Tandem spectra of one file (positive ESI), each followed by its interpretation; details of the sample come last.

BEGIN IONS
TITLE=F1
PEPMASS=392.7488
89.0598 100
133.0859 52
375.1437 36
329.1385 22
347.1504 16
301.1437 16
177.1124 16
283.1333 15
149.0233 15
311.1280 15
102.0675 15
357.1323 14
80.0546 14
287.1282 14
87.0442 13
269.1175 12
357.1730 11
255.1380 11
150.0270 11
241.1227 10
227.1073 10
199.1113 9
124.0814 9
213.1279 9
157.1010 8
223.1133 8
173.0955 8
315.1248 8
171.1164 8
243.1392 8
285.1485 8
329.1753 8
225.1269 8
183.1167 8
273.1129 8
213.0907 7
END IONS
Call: Low-mass fragments fit 157.1010 C12H13+, 133.0859 C6H13O3+, 89.0598 C4H9O2+, 87.0442 C4H7O2+. It comes off at 5.2 min.

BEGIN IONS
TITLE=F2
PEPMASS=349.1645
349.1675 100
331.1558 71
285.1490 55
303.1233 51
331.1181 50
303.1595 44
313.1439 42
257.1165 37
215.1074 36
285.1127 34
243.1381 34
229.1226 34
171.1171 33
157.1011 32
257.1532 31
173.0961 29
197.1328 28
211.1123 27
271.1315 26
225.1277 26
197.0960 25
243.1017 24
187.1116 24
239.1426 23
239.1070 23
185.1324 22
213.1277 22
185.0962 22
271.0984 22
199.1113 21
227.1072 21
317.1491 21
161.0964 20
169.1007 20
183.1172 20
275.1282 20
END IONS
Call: Likely formula C19H24O6 ([M+H]+, ion C19H25O6+). It comes off at 5.2 min.
Fragment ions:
  349.1675: C19H25O6+ precursor
  313.1439: C19H21O4+
  303.1595: C18H23O4+
  303.1233: C17H19O5+
  285.1490: C18H21O3+
  285.1127: C17H17O4+
  275.1282: C16H19O4+
  257.1532: C17H21O2+
  257.1165: C16H17O3+
  243.1381: C16H19O2+
  243.1017: C15H15O3+
  239.1426: C17H19O+
  239.1070: C16H15O2+
  229.1226: C15H17O2+
  227.1072: C15H15O2+
  225.1277: C16H17O+
  215.1074: C14H15O2+
  213.1277: C15H17O+
  211.1123: C15H15O+
  199.1113: C14H15O+
  197.1328: C15H17+
  197.0960: C14H13O+
  187.1116: C13H15O+
  185.1324: C14H17+
  185.0962: C13H13O+
  183.1172: C14H15+
  173.0961: C12H13O+
  171.1171: C13H15+
  169.1007: C13H13+
  161.0964: C11H13O+
  157.1011: C12H13+

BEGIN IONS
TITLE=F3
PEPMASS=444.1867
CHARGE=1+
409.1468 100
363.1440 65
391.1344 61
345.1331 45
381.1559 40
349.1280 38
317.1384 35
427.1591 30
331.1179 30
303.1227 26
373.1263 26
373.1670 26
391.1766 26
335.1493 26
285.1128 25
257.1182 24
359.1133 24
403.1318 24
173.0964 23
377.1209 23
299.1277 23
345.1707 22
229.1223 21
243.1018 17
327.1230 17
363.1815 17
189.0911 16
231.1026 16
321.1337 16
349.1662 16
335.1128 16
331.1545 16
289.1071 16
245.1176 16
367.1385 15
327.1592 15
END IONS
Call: Likely formula C20H26O10 ([M+NH4]+, ion C20H30NO10+). It comes off at 5.2 min.
Fragment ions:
  381.1559: C19H25O8+
  367.1385: C18H23O8+
  363.1440: C19H23O7+
  359.1133: C19H19O7+
  349.1280: C18H21O7+
  345.1331: C19H21O6+
  335.1493: C18H23O6+
  335.1128: C17H19O7+
  331.1545: C19H23O5+
  331.1179: C18H19O6+
  327.1230: C19H19O5+
  321.1337: C17H21O6+
  317.1384: C18H21O5+
  303.1227: C17H19O5+
  299.1277: C18H19O4+
  285.1128: C17H17O4+
  245.1176: C15H17O3+
  243.1018: C15H15O3+
  231.1026: C14H15O3+
  229.1223: C15H17O2+
  189.0911: C12H13O2+
  173.0964: C12H13O+

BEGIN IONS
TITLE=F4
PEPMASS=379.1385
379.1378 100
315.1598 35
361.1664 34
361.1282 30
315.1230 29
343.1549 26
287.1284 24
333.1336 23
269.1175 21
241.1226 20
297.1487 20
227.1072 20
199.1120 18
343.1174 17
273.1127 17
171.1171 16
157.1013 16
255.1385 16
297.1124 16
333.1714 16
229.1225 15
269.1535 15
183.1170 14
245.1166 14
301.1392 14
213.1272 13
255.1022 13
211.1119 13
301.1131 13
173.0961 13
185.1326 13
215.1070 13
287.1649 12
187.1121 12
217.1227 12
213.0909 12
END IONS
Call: The ion is C19H23O8+. It comes off at 5.2 min.
Fragment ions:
  379.1378: C19H23O8+ precursor
  361.1282: C19H21O7+
  343.1174: C19H19O6+
  333.1336: C18H21O6+
  315.1230: C18H19O5+
  297.1124: C18H17O4+
  287.1284: C17H19O4+
  273.1127: C16H17O4+
  269.1175: C17H17O3+
  255.1385: C17H19O2+
  255.1022: C16H15O3+
  245.1166: C15H17O3+
  241.1226: C16H17O2+
  229.1225: C15H17O2+
  227.1072: C15H15O2+
  217.1227: C14H17O2+
  215.1070: C14H15O2+
  213.1272: C15H17O+
  213.0909: C14H13O2+
  211.1119: C15H15O+
  199.1120: C14H15O+
  187.1121: C13H15O+
  185.1326: C14H17+
  183.1170: C14H15+
  173.0961: C12H13O+
  171.1171: C13H15+
  157.1013: C12H13+

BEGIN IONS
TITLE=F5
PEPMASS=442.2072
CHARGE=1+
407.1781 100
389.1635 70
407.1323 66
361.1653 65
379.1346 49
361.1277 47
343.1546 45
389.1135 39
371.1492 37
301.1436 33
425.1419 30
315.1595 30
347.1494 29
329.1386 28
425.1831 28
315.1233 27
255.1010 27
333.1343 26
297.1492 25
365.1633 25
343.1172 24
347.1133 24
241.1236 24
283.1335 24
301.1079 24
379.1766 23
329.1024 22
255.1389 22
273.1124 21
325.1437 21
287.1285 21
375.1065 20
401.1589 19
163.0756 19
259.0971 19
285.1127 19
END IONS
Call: Likely formula C21H28O9 ([M+NH4]+, ion C21H32NO9+). It comes off at 5.2 min.
Fragment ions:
  379.1766: C20H27O7+
  371.1492: C21H23O6+
  361.1653: C20H25O6+
  361.1277: C19H21O7+
  347.1494: C19H23O6+
  347.1133: C18H19O7+
  343.1546: C20H23O5+
  343.1172: C19H19O6+
  333.1343: C18H21O6+
  329.1386: C19H21O5+
  329.1024: C18H17O6+
  325.1437: C20H21O4+
  315.1595: C19H23O4+
  315.1233: C18H19O5+
  301.1436: C18H21O4+
  297.1492: C19H21O3+
  283.1335: C18H19O3+
  241.1236: C16H17O2+
  163.0756: C10H11O2+

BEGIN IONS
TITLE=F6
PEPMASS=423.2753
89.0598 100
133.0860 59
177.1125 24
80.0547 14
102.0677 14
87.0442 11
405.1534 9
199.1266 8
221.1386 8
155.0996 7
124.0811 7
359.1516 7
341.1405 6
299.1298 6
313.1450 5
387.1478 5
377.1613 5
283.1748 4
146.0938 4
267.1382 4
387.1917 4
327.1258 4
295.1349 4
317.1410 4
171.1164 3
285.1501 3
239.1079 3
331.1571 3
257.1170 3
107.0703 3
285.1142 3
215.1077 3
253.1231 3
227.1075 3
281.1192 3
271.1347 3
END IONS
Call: Low-mass fragments fit 133.0860 C6H13O3+, 89.0598 C4H9O2+, 87.0442 C4H7O2+. Tentative formulas, best first: C24H39O6+, score 0.09. It comes off at 5.3 min.

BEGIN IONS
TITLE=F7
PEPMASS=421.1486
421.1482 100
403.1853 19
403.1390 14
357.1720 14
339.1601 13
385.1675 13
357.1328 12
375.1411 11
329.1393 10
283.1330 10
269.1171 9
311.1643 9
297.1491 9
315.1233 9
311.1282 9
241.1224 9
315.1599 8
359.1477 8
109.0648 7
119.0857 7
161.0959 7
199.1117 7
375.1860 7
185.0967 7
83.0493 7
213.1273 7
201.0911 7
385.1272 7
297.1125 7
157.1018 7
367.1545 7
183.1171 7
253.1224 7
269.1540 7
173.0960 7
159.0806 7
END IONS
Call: Best ion formula, uncertain: C21H25O9+. A better scan would help confirm this. It comes off at 5.3 min.
Fragment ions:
  421.1482: C21H25O9+ precursor
  403.1390: C21H23O8+
  357.1328: C20H21O6+
  329.1393: C19H21O5+
  315.1599: C19H23O4+
  315.1233: C18H19O5+
  311.1282: C19H19O4+
  297.1491: C19H21O3+
  297.1125: C18H17O4+
  283.1330: C18H19O3+
  269.1540: C18H21O2+
  269.1171: C17H17O3+
  253.1224: C17H17O2+
  241.1224: C16H17O2+
  213.1273: C15H17O+
  201.0911: C13H13O2+
  199.1117: C14H15O+
  185.0967: C13H13O+
  183.1171: C14H15+
  173.0960: C12H13O+
  161.0959: C11H13O+
  159.0806: C11H11O+
  157.1018: C12H13+
  119.0857: C9H11+
  109.0648: C7H9O+
  83.0493: C5H7O+

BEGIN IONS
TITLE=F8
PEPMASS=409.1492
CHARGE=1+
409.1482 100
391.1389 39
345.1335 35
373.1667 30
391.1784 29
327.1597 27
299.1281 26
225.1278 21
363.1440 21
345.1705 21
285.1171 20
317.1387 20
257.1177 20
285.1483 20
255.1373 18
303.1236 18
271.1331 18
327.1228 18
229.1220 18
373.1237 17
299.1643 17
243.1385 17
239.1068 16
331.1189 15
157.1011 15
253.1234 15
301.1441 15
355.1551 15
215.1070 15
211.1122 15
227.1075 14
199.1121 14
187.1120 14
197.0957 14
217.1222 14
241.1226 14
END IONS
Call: Tentatively Eurycomanone, C=C1C(O)C2(O)OCC34C(CC5C(C)=CC(=O)C(O)C5(C)C23)OC(=O)C(O)C14O or a related isomer (C20H24O9, [M+H]+). It comes off at 5.3 min.
Fragment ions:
  409.1482: C20H25O9+ precursor
  391.1389: C20H23O8+
  363.1440: C19H23O7+
  345.1335: C19H21O6+
  331.1189: C18H19O6+
  327.1228: C19H19O5+
  317.1387: C18H21O5+
  303.1236: C17H19O5+
  301.1441: C18H21O4+
  299.1281: C18H19O4+
  285.1483: C18H21O3+
  271.1331: C17H19O3+
  257.1177: C16H17O3+
  255.1373: C17H19O2+
  253.1234: C17H17O2+
  243.1385: C16H19O2+
  241.1226: C16H17O2+
  239.1068: C16H15O2+
  229.1220: C15H17O2+
  227.1075: C15H15O2+
  225.1278: C16H17O+
  217.1222: C14H17O2+
  215.1070: C14H15O2+
  211.1122: C15H15O+
  199.1121: C14H15O+
  197.0957: C14H13O+
  187.1120: C13H15O+
  157.1011: C12H13+
Candidates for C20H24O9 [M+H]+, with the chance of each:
  Eurycomanone, C=C1C(O)C2(O)OCC34C(CC5C(C)=CC(=O)C(O)C5(C)C23)OC(=O)C(O)C14O, p=0.16
  CC1C(=O)OC2C(O)C34C5CC(C(C)(C)C)C36CC(=O)OC6OC4(C(=O)O5)C12O, p=0.07
  CC1=CC(=O)C(O)C2(C)C1CC1OC(=O)C(O)C3(O)C(C)C4(O)C(=O)OCC13C42, p=0.04
  other, p=0.73

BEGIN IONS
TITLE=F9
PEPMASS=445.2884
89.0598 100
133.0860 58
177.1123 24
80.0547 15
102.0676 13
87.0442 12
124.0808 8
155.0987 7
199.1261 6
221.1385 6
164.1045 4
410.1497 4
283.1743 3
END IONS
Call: Low-mass fragments fit 133.0860 C6H13O3+, 89.0598 C4H9O2+, 87.0442 C4H7O2+. It comes off at 5.4 min.

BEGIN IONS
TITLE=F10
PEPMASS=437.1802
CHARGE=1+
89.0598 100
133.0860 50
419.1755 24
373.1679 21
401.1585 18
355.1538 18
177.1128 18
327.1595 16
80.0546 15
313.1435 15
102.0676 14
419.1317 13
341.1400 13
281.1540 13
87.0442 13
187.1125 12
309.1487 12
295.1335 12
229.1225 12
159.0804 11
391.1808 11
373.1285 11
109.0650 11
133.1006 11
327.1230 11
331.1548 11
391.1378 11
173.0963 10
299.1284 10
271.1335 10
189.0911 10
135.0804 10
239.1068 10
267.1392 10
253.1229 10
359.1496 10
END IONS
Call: Best ion formula, uncertain: C22H29O9+. It comes off at 5.4 min.
Fragment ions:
  373.1285: C20H21O7+
  359.1496: C20H23O6+
  355.1538: C21H23O5+
  331.1548: C19H23O5+
  327.1595: C20H23O4+
  327.1230: C19H19O5+
  313.1435: C19H21O4+
  309.1487: C20H21O3+
  299.1284: C18H19O4+
  295.1335: C19H19O3+
  281.1540: C19H21O2+
  271.1335: C17H19O3+
  267.1392: C18H19O2+
  253.1229: C17H17O2+
  239.1068: C16H15O2+
  229.1225: C15H17O2+
  189.0911: C12H13O2+
  187.1125: C13H15O+
  177.1128: C8H17O4+
  173.0963: C12H13O+
  159.0804: C11H11O+
  135.0804: C9H11O+
  133.1006: C10H13+
  133.0860: C6H13O3+
  109.0650: C7H9O+
  89.0598: C4H9O2+
  87.0442: C4H7O2+

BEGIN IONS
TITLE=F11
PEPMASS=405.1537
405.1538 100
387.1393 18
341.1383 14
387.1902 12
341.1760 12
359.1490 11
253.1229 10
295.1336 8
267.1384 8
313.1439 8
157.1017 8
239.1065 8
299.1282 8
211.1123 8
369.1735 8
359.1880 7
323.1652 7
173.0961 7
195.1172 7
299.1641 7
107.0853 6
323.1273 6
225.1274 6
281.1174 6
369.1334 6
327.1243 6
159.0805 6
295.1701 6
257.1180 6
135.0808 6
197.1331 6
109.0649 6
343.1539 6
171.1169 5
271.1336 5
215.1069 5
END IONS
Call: Likely calcium adduct ion: CaC15H29N2O8+. It comes off at 5.4 min.

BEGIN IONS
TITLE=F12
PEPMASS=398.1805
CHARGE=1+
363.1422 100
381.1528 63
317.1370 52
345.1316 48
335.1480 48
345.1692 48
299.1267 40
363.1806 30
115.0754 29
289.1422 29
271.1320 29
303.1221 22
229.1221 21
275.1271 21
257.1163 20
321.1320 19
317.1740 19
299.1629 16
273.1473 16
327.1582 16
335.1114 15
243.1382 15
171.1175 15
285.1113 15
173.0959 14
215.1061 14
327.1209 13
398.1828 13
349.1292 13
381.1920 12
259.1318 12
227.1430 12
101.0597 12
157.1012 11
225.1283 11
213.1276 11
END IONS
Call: The ion is C19H28NO8+. A better scan would help confirm this. It comes off at 5.4 min.

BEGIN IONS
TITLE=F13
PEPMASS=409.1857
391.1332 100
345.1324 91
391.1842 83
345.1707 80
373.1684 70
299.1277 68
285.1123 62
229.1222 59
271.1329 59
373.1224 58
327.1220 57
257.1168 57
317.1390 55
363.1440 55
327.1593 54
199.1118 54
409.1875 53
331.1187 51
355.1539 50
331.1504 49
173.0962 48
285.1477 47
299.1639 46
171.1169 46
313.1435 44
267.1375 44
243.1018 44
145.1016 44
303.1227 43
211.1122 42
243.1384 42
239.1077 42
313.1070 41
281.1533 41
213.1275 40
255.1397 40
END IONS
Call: Likely formula C21H28O8 ([M+H]+, ion C21H29O8+). It comes off at 5.4 min.
Fragment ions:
  409.1875: C21H29O8+ precursor
  363.1440: C19H23O7+
  355.1539: C21H23O5+
  345.1707: C20H25O5+
  331.1187: C18H19O6+
  327.1593: C20H23O4+
  317.1390: C18H21O5+
  313.1435: C19H21O4+
  313.1070: C18H17O5+
  303.1227: C17H19O5+
  299.1639: C19H23O3+
  299.1277: C18H19O4+
  281.1533: C19H21O2+
  271.1329: C17H19O3+
  267.1375: C18H19O2+
  257.1168: C16H17O3+
  243.1384: C16H19O2+
  243.1018: C15H15O3+
  229.1222: C15H17O2+
  213.1275: C15H17O+
  211.1122: C15H15O+
  199.1118: C14H15O+
  173.0962: C12H13O+
  171.1169: C13H15+
  145.1016: C11H13+

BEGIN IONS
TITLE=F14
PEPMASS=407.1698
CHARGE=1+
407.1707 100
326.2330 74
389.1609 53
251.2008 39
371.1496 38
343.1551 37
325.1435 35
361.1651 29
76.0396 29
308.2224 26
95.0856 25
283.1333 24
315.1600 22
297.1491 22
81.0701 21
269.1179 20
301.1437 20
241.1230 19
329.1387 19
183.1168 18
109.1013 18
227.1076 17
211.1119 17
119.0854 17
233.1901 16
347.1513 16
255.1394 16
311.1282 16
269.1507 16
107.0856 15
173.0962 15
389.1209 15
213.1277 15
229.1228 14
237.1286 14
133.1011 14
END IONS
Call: Best ion formula, uncertain: C21H27O8+. It comes off at 5.5 min.
Fragment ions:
  407.1707: C21H27O8+ precursor
  389.1609: C21H25O7+
  371.1496: C21H23O6+
  361.1651: C20H25O6+
  343.1551: C20H23O5+
  329.1387: C19H21O5+
  325.1435: C20H21O4+
  315.1600: C19H23O4+
  311.1282: C19H19O4+
  301.1437: C18H21O4+
  297.1491: C19H21O3+
  283.1333: C18H19O3+
  269.1179: C17H17O3+
  241.1230: C16H17O2+
  237.1286: C17H17O+
  229.1228: C15H17O2+
  227.1076: C15H15O2+
  213.1277: C15H17O+
  211.1119: C15H15O+
  183.1168: C14H15+
  173.0962: C12H13O+
  133.1011: C10H13+
  119.0854: C9H11+
  109.1013: C8H13+
  107.0856: C8H11+
  95.0856: C7H11+
  81.0701: C6H9+

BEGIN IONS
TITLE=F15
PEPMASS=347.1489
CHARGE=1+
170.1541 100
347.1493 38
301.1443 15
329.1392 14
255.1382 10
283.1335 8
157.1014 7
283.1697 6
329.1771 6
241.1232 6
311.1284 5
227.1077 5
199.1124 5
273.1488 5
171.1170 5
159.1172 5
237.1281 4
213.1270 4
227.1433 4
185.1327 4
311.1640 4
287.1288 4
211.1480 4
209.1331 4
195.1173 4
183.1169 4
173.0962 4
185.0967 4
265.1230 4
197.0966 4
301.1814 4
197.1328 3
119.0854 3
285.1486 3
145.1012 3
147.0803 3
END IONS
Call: Likely formula C19H22O6 ([M+H]+, ion C19H23O6+). It comes off at 5.5 min.

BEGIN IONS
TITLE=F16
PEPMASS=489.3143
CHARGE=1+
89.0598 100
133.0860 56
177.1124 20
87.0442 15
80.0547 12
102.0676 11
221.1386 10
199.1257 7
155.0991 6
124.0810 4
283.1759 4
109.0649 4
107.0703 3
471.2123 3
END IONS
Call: Low-mass fragments fit 133.0860 C6H13O3+, 89.0598 C4H9O2+, 87.0442 C4H7O2+. It comes off at 5.5 min.

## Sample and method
Source given for the study: environmental samples
Mass spectrometer: Q Exactive
Study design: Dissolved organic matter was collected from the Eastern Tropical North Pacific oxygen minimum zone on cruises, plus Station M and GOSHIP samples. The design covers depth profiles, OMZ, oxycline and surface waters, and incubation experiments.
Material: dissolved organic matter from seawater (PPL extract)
Extract: solid phase extraction (PPL), methanol
Method: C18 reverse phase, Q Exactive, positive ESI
Study: Lab ETNP 2017 and 2018
MassIVE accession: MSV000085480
